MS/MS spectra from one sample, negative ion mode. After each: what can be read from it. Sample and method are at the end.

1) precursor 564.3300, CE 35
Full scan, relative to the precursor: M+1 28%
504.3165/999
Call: Ion formula probably C27H51NO9P-. This scan alone may not settle the call. tR 82.1 min.

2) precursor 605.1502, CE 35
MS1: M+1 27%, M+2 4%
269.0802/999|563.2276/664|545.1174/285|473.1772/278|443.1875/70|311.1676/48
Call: Ion formula probably C28H29O15-. This scan alone may not settle the call. tR 83.2 min.

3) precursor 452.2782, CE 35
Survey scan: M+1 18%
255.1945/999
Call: Ion formula C21H43NO7P-; adduct and structure open. This scan alone may not settle the call. tR 81.9 min.

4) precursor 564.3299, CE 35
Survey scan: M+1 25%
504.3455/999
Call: Ion formula probably C27H51NO9P-. This scan alone may not settle the call. tR 82.2 min.

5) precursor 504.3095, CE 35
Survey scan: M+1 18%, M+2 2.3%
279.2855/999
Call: Ion formula probably C25H47NO7P-. Another ion of the same compound would help confirm this. tR 81.8 min.

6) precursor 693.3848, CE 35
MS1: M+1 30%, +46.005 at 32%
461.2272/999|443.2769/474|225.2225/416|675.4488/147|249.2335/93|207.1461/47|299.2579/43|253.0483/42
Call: Ion formula probably C37H57O12-. This scan alone may not settle the call. Much of the strong signal is not assigned to this ion. tR 82.8 min.

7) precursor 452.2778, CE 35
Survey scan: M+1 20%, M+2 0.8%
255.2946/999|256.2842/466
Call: Ion formula probably C21H43NO7P-. This scan alone may not settle the call. tR 83.4 min.

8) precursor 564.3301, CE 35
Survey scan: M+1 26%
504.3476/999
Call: Ion formula probably C27H51NO9P-. This scan alone may not settle the call. tR 82.2 min.

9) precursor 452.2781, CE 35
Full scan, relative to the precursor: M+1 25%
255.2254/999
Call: Probably LPE 16:0, C21H44NO7P, as [M-H]-. This scan alone may not settle the call. tR 81.9 min.

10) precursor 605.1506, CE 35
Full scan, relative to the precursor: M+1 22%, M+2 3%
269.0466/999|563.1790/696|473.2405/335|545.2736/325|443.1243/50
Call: Ion C28H29O15-, likely [M-H]- of C28H30O15; structure open. Much of the strong signal is not assigned to this ion. tR 82.7 min.

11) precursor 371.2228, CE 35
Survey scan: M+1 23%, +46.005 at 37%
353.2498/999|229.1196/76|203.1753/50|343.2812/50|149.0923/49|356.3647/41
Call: Ion formula probably C23H31O4-. This scan alone may not settle the call. Much of the strong signal is not assigned to this ion. tR 83.3 min.

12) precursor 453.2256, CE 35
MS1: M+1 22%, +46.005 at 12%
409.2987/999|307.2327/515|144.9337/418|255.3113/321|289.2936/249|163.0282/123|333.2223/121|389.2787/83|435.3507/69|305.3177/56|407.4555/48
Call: Ion formula probably C25H34NaO6-. Another ion of the same compound would help confirm this. Much of the strong signal is not assigned to this ion. tR 83.1 min.

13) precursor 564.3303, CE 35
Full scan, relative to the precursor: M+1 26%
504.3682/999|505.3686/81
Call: Ion formula probably C27H51NO9P-. This scan alone may not settle the call. Much of the strong signal is not assigned to this ion. tR 81.8 min.

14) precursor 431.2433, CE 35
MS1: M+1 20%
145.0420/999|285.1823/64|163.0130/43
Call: Ion formula probably C25H35O6-. This scan alone may not settle the call. Much of the strong signal is not assigned to this ion. tR 83.2 min.

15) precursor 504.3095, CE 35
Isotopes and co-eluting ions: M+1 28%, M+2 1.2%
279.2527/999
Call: Ion formula probably C25H47NO7P-. Another ion of the same compound would help confirm this. tR 82.2 min.

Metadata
Listed for the study as a whole: Petroselinum crispum, blank sample
Acquired on: LTQ-FT (Thermo Fisher Scientific)
Run details: organism: Petroselinum crispum; treatment: greenhouse grown; cultivar: Paramount; tissue: shoot
Data set: LC-MS analysis of parsley
